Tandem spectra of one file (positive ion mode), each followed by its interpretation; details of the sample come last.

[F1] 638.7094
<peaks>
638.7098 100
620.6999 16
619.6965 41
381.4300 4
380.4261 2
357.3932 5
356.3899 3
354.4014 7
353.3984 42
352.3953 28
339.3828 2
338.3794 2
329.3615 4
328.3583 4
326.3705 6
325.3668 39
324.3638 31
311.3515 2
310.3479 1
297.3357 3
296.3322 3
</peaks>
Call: Reads as inorganic or metal-containing ion. A better scan would help confirm this. Observed at 4450 s.

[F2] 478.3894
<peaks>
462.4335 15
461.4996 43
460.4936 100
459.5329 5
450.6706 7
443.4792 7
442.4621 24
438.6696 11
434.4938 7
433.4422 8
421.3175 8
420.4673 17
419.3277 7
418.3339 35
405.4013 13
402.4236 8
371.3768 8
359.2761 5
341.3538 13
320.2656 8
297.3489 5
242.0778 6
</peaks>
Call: Tentative composition C29H52NO4+. Much of the strong signal is not assigned to this ion. Observed at 4498 s.

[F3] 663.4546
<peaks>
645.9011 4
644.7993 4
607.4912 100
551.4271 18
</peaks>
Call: Composition C42H64O4P+; not identified further. A better scan would help confirm this. Much of the strong signal is not assigned to this ion. Observed at 4485 s.

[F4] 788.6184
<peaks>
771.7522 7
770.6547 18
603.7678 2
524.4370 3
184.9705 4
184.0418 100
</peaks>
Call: Tentative composition C44H87NO8P+. Observed at 4504 s.

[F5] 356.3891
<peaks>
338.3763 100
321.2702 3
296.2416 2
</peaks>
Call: Tentative composition C23H50NO+. Observed at 4489 s.

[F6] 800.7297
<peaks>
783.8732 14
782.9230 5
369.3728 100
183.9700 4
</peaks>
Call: A weak lead: CE 28:5, C55H90O2, [M+NH4]+. Observed at 4471 s.
Peak formulas, by exact mass: m/z 369.3728 C24H49O2+

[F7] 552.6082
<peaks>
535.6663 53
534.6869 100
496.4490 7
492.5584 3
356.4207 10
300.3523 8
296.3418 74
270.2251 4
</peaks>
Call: Tentative composition C37H78NO+. A better scan would help confirm this. Observed at 4457 s.

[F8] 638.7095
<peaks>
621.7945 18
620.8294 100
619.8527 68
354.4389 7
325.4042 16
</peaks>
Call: Reads as inorganic or metal-containing ion. A better scan would help confirm this. Observed at 4518 s.

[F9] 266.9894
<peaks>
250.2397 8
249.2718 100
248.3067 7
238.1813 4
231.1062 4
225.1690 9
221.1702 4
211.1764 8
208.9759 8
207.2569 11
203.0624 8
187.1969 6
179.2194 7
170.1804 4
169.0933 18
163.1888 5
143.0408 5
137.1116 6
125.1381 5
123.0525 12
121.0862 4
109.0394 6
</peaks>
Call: Reads as inorganic or metal-containing ion. A better scan would help confirm this. Observed at 4520 s.

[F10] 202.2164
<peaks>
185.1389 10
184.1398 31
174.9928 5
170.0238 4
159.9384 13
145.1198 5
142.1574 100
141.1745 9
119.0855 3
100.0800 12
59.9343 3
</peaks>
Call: Tentative composition C12H28NO+. Much of the strong signal is not assigned to this ion. Observed at 4436 s.

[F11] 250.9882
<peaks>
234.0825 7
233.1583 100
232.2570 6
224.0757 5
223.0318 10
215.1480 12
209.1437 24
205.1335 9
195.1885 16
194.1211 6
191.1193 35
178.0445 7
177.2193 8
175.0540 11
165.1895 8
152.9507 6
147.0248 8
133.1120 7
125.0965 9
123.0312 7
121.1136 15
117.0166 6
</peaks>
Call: Reads as inorganic or metal-containing ion. A better scan would help confirm this. Observed at 4484 s.

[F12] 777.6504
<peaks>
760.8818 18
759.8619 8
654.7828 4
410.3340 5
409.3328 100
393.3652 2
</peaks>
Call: Tentative composition C53H86NaO2+. Another ion of the same compound would help confirm this. Much of the strong signal is not assigned to this ion. Observed at 4433 s.

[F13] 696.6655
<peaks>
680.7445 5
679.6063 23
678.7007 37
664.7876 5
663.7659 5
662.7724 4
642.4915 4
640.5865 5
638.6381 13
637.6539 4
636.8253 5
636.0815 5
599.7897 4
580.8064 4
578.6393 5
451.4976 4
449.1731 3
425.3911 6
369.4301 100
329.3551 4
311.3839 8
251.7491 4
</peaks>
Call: Tentative composition C47H86NO2+. A better scan would help confirm this. Much of the strong signal is not assigned to this ion. Observed at 4455 s.

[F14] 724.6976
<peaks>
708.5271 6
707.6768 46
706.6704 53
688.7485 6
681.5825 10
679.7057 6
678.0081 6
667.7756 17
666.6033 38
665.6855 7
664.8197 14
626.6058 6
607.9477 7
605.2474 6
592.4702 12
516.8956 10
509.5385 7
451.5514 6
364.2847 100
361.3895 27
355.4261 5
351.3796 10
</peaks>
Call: Tentative composition C49H90NO2+. Much of the strong signal is not assigned to this ion. Observed at 4510 s.

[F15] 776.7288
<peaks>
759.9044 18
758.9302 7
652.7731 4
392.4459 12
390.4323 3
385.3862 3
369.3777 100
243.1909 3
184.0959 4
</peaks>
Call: Tentative composition C53H94NO2+. A better scan would help confirm this. Much of the strong signal is not assigned to this ion. Observed at 4509 s.

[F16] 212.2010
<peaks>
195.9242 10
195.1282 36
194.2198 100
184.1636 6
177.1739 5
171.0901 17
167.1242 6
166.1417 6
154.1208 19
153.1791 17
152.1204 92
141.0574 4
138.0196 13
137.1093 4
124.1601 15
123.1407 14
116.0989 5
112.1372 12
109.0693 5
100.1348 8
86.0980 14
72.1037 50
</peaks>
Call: Tentative composition C13H26NO+. Much of the strong signal is not assigned to this ion. Observed at 4474 s.

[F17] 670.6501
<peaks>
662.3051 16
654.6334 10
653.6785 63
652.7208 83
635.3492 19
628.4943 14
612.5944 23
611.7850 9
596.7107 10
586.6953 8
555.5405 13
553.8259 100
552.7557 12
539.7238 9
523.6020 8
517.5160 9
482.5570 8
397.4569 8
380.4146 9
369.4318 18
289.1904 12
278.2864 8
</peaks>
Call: Tentative composition C45H84NO2+. Much of the strong signal is not assigned to this ion. Observed at 4465 s.

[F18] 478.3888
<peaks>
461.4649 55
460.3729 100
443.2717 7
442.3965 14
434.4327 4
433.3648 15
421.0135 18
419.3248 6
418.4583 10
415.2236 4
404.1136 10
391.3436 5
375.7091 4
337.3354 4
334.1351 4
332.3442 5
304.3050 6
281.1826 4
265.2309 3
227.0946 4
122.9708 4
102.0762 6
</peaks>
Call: Tentative composition C29H52NO4+. Observed at 4435 s.

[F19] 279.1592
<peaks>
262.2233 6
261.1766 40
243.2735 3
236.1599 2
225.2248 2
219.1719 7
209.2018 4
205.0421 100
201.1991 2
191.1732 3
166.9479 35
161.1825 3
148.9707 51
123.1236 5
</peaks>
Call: Tentative composition C16H23O4+. A better scan would help confirm this. Much of the strong signal is not assigned to this ion. Observed at 4475 s.

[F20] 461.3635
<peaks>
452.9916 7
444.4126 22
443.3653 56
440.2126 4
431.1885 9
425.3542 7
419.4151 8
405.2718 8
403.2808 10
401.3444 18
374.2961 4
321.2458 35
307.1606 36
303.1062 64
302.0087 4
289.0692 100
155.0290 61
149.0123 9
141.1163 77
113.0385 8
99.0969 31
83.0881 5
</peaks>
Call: Tentative composition C29H49O4+. A better scan would help confirm this. Much of the strong signal is not assigned to this ion. Observed at 4528 s.

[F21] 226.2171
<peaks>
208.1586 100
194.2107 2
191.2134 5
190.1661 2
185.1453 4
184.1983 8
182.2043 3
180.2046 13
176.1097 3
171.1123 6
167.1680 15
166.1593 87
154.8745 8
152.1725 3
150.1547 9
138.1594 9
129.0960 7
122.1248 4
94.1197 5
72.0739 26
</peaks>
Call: Tentative composition C14H28NO+. Another ion of the same compound would help confirm this. Much of the strong signal is not assigned to this ion. Observed at 4481 s.

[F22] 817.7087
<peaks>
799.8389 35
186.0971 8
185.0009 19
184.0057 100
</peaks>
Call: Tentative composition C47H96N2O6P+. What was isolated is the M+2 isotope of that ion. Observed at 4459 s.

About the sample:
Organism or sample type: Homo sapiens
MS platform: LTQ Orbitrap Velos
Study design: Primary human lung fibroblasts were infected with recombinant MERS coronavirus (icMERS-CoV) or mock-infected, and cells were collected over a 0 to 48 h time course for lipidomics. The design compares infected with time-matched mock cells, with five replicates per condition.
Treatment: mock infection (no virus)
Time: 12 h
Material: primary lung fibroblasts
Method: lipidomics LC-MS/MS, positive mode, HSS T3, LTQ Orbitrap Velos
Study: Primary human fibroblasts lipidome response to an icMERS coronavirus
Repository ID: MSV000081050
